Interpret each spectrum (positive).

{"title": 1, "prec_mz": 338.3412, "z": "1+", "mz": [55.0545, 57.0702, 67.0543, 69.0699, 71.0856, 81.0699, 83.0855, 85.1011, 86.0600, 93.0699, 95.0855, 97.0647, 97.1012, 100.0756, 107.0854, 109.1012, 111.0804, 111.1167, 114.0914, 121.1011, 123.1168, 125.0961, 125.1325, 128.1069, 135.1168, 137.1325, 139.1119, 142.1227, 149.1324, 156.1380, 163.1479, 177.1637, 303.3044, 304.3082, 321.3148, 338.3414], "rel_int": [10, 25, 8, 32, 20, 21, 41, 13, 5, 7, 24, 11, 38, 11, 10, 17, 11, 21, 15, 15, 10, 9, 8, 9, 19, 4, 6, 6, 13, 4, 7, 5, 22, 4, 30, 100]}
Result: Likely formula C22H43NO ([M+H]+, ion C22H44NO+). Likely class: Fatty Acyls. Confidence 0.95. RT = 10.7 min.
Fragment ions: 55.0545 C4H7+; 57.0702 C4H9+; 67.0543 C5H7+; 69.0699 C5H9+; 71.0856 C5H11+; 81.0699 C6H9+; 83.0855 C6H11+; 85.1011 C6H13+; 86.0600 C4H8NO+; 93.0699 C7H9+; 95.0855 C7H11+; 97.0647 C6H9O+; 97.1012 C7H13+; 100.0756 C5H10NO+; 107.0854 C8H11+; 109.1012 C8H13+; 111.0804 C7H11O+; 111.1167 C8H15+; 114.0914 C6H12NO+; 121.1011 C9H13+; 123.1168 C9H15+; 125.0961 C8H13O+; 125.1325 C9H17+; 128.1069 C7H14NO+; 135.1168 C10H15+; 137.1325 C10H17+; 139.1119 C9H15O+; 142.1227 C8H16NO+; 149.1324 C11H17+; 156.1380 C9H18NO+; 163.1479 C12H19+; 177.1637 C13H21+; 303.3044 C22H39+; 321.3148 C22H41O+; 338.3414 C22H44NO+ precursor

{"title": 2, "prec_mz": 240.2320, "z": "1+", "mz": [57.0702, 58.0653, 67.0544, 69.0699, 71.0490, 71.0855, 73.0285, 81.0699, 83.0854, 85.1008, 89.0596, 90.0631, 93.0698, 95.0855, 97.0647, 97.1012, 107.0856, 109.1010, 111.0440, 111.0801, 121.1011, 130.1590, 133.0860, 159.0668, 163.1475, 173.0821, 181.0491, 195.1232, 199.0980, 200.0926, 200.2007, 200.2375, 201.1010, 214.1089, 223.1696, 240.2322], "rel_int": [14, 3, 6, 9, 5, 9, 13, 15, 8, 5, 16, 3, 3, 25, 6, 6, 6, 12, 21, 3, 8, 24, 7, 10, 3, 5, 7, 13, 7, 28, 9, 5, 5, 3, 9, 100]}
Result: Ion formula probably C15H30NO+. Confidence 0.81. RT = 10.9 min.
Fragment ions: 57.0702 C4H9+; 58.0653 C3H8N+; 67.0544 C5H7+; 69.0699 C5H9+; 71.0490 C4H7O+; 71.0855 C5H11+; 81.0699 C6H9+; 83.0854 C6H11+; 85.1008 C6H13+; 93.0698 C7H9+; 95.0855 C7H11+; 97.0647 C6H9O+; 97.1012 C7H13+; 107.0856 C8H11+; 109.1010 C8H13+; 111.0801 C7H11O+; 121.1011 C9H13+; 130.1590 C8H20N+; 163.1475 C12H19+; 200.2007 C12H26NO+; 240.2322 C15H30NO+ precursor

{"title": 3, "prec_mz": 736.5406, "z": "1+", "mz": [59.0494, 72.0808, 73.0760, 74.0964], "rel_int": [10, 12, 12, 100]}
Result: By mass alone: 74.0964 C4H12N+, 73.0760 C3H9N2+, 72.0808 C4H10N+, 59.0494 C3H7O+. Candidate ion formulas, none certain: C48H70N3O3+ 0.22. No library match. RT = 11.3 min

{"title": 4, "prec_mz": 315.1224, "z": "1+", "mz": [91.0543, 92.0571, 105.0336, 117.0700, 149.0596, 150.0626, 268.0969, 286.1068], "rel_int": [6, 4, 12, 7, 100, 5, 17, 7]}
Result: [M+H]+ of C18H18O5; probably Diethylene glycol dibenzoate, O=C(OCCOCCOC(=O)c1ccccc1)c1ccccc1 or a near isomer. Confidence 0.85. RT = 11.7 min.
Fragment ions: 91.0543 C7H7+; 105.0336 C7H5O+; 117.0700 C9H9+; 149.0596 C9H9O2+
Possible structures for C18H18O5 [M+H]+ (probability): Diethylene glycol dibenzoate, O=C(OCCOCCOC(=O)c1ccccc1)c1ccccc1 (0.40); something else (0.60)

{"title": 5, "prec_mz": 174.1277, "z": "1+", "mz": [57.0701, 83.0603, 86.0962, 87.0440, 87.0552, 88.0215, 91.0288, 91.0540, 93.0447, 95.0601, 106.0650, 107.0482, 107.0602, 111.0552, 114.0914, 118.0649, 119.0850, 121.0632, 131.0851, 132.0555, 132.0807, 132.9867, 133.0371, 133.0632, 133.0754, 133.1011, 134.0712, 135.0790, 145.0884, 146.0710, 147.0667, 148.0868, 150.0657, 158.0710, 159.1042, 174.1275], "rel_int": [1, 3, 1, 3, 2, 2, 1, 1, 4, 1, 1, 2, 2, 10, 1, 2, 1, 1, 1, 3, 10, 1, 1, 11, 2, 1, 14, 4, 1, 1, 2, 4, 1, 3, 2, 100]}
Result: Ion formula probably C12H16N+. RT = 12.0 min

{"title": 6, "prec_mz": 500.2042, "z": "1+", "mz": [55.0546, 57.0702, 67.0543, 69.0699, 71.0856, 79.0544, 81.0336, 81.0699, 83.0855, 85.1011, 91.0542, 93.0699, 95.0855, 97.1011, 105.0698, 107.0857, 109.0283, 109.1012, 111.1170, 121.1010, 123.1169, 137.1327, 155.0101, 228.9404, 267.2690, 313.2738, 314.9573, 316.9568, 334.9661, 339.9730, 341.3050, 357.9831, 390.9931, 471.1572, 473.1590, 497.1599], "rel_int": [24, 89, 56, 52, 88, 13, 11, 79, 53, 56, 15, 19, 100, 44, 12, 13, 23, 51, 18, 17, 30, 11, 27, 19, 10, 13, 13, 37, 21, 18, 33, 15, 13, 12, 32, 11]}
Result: By mass alone: 137.1327 C10H17+, 123.1169 C9H15+, 121.1010 C9H13+, 111.1170 C8H15+, 109.1012 C8H13+, 109.0283 C6H5O2+, 107.0857 C8H11+, 105.0698 C8H9+, 97.1011 C7H13+, 95.0855 C7H11+, 93.0699 C7H9+, 91.0542 C7H7+, 85.1011 C6H13+, 83.0855 C6H11+, 81.0699 C6H9+, 81.0336 C5H5O+, 79.0544 C6H7+, 71.0856 C5H11+, 69.0699 C5H9+, 67.0543 C5H7+, 57.0702 C4H9+, 55.0546 C4H7+. Candidate ion formulas, none certain: C23H35NO9P+ 0.18. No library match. RT = 12.1 min

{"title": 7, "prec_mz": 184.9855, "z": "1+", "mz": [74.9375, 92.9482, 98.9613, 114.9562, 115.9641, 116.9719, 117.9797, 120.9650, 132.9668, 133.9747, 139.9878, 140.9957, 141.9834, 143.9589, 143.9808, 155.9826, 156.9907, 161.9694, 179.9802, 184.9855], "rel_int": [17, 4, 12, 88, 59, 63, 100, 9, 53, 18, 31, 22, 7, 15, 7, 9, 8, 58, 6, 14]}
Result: Reads as inorganic or metal-containing ion. Confidence 0.80. RT = 12.1 min

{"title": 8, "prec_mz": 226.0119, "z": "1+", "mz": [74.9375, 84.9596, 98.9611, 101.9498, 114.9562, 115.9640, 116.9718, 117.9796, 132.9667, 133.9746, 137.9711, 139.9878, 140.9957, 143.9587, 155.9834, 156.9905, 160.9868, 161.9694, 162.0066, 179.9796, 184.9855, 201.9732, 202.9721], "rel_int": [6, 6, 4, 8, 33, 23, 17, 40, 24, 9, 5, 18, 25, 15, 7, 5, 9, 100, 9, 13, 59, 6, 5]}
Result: Reads as inorganic or metal-containing ion. Confidence 0.80. RT = 12.2 min

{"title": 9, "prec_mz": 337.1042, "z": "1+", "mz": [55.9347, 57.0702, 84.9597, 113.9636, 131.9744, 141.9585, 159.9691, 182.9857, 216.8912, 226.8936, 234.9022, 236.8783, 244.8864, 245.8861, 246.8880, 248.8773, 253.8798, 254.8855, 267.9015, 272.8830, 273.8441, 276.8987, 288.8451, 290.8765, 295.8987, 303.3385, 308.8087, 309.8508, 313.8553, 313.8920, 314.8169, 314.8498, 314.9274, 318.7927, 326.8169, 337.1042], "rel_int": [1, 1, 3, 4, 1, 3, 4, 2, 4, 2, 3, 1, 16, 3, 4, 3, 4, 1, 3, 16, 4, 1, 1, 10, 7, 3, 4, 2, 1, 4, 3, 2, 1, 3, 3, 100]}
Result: By mass alone: 57.0702 C4H9+. No formula scored well. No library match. RT = 12.4 min

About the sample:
Instrument: Q Exactive
This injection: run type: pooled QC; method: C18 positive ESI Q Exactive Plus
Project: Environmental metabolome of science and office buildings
